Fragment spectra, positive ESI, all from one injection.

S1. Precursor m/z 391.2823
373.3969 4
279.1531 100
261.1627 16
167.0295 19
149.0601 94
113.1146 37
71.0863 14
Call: Ion C24H39O4+, likely [M+H]+ of C24H38O4; structure open. Some main peaks are unassigned, so the spectrum may be mixed. It comes off at 69.9 min.

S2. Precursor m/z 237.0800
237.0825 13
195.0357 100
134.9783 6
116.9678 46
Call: Likely calcium adduct ion: CaC8H21O3S+. It comes off at 70.1 min.

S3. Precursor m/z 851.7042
851.7061 100 C53H96NaO6+ precursor
601.5162 10
597.4841 21
575.5007 37
573.4848 8
571.4678 9
569.4520 20
549.4860 22
547.4708 29
265.2516 9 C18H33O+
237.2205 9 C16H29O+
149.1320 10 C11H17+
137.1320 8 C10H17+
135.1164 20 C10H15+
123.1164 13 C9H15+
121.1009 20 C9H13+
111.1165 7 C8H15+
109.1009 21 C8H13+
107.0853 7 C8H11+
97.1009 13 C7H13+
95.0853 34 C7H11+
93.0697 8 C7H9+
Call: Ion C53H96NaO6+, likely [M+Na]+ of C53H96O6; structure open. It comes off at 70.2 min.

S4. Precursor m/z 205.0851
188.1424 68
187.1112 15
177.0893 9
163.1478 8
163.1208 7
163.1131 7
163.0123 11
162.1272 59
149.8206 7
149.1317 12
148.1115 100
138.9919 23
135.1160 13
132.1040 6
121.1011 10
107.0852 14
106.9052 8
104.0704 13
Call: Best ion formula, uncertain: C12H13O3+. This scan alone may not settle the call. It comes off at 70.2 min.

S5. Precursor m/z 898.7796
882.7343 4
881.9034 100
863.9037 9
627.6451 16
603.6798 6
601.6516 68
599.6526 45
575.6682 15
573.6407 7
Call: Best ion formula, uncertain: C57H104NO6+. It comes off at 70.4 min.

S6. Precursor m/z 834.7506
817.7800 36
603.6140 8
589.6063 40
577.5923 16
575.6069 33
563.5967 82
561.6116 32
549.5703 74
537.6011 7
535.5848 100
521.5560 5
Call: Composition C52H100NO6+; not identified further. This scan alone may not settle the call. It comes off at 70.4 min.

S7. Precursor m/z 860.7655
843.8572 48
825.8875 5
615.6345 6
603.6497 19
601.6394 12
589.6126 82
587.6461 7 C42H83+
576.3057 4
575.5979 79
563.6158 24
562.3281 4
561.5951 100 C39H77O+
549.6243 6
535.6230 5
Call: Best ion formula, uncertain: C54H102NO6+. It comes off at 70.5 min.

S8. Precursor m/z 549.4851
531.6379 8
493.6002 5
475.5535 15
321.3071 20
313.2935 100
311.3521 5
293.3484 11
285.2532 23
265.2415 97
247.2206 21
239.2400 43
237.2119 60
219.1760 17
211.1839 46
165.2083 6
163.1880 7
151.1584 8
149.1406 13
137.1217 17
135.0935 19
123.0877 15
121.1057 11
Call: Composition C35H65O4+; not identified further. This scan alone may not settle the call. Some main peaks are unassigned, so the spectrum may be mixed. It comes off at 70.8 min.

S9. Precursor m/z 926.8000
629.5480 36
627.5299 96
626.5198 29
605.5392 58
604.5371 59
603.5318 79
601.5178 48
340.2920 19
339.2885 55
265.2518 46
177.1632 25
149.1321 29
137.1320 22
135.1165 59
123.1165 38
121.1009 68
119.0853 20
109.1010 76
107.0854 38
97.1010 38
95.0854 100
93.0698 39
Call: Best ion formula, uncertain: C59H106NO6+. What was isolated is the M+2 isotope of that ion. It comes off at 71.0 min.

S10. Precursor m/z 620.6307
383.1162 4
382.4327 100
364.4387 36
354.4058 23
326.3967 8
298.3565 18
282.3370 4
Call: Composition C41H82NO2+; not identified further. This scan alone may not settle the call. Some main peaks are unassigned, so the spectrum may be mixed. It comes off at 71.2 min.

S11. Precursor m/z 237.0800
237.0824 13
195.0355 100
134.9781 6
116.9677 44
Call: Likely calcium adduct ion: CaC8H21O3S+. It comes off at 71.2 min.

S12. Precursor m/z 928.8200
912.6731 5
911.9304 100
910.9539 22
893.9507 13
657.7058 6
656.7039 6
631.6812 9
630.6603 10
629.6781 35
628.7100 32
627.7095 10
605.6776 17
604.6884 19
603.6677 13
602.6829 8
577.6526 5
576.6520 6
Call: Best ion formula, uncertain: C59H108NO6+. What was isolated is the M+2 isotope of that ion. It comes off at 71.2 min.

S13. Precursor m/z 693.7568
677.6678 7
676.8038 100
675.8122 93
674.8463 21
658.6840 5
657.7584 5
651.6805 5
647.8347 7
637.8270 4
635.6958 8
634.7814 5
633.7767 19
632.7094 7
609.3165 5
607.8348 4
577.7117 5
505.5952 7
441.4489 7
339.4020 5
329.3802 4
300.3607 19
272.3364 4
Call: Likely inorganic or metal-containing ion. It comes off at 71.3 min.

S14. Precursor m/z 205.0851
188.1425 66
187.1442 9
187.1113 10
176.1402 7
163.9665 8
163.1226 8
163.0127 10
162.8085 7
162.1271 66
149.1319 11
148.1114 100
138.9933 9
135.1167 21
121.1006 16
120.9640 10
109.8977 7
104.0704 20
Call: Formula: undetermined. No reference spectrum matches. It comes off at 71.3 min.

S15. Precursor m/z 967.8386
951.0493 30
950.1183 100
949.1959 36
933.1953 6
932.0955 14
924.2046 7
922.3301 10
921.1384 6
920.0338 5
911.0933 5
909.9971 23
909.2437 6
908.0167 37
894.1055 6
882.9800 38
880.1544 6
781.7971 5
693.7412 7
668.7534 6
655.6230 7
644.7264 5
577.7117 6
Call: Best ion formula, uncertain: C61H111N2O6+. Another ion of the same compound would help confirm this. It comes off at 71.3 min.

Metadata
Source: Homo sapiens
Instrument: LTQ Orbitrap Velos
Sample: treatment: mock infection; time: 12 h; extract: MPLEx chloroform/methanol, organic phase; material: primary human airway epithelial cells; method: lipidomics, positive mode, LTQ Orbitrap Velos, HSS T3 column
Study: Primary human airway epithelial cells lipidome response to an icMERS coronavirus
